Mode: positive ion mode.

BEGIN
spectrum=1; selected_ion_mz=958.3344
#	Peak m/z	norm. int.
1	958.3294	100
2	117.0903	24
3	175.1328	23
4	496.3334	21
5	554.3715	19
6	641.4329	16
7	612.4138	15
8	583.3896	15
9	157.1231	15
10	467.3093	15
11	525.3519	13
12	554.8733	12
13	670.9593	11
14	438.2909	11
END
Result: Low-mass fragments fit 157.1231 C9H17O2+. No confident formula. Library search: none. RT = 654 s

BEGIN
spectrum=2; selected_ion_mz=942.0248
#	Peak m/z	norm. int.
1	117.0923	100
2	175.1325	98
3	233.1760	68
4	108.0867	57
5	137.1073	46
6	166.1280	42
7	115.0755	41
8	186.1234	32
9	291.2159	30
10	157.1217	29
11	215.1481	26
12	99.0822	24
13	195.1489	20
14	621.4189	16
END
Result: Low-mass fragments fit 137.1073 C8H13N2+. No confident formula. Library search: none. RT = 662 s

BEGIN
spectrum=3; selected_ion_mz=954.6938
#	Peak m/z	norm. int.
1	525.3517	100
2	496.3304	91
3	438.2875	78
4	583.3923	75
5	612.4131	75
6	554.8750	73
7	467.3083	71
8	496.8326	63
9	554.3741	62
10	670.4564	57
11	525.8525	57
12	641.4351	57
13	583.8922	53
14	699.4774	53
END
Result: No confident formula. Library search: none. RT = 692 s

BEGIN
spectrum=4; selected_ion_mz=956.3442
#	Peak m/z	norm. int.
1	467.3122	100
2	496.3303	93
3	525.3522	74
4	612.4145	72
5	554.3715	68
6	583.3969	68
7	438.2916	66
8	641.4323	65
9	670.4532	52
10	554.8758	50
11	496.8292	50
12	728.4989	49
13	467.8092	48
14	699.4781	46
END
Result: No confident formula. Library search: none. RT = 708 s

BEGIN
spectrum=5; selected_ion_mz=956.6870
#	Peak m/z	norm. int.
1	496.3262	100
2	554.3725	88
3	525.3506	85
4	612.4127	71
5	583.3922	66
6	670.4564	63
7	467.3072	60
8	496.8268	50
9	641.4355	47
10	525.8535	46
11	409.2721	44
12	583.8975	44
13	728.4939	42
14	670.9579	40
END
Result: No confident formula. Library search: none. RT = 741 s

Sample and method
Source given for the study: food metagenome
MS platform: maXis
Extract: ethanol-water (9:1)
Material: beverage
Method: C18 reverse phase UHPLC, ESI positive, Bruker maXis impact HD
Food category: beverage_nonalcoholic
Setting: liquid
Dataset: GFOP - Food - Beverage - Data set 1
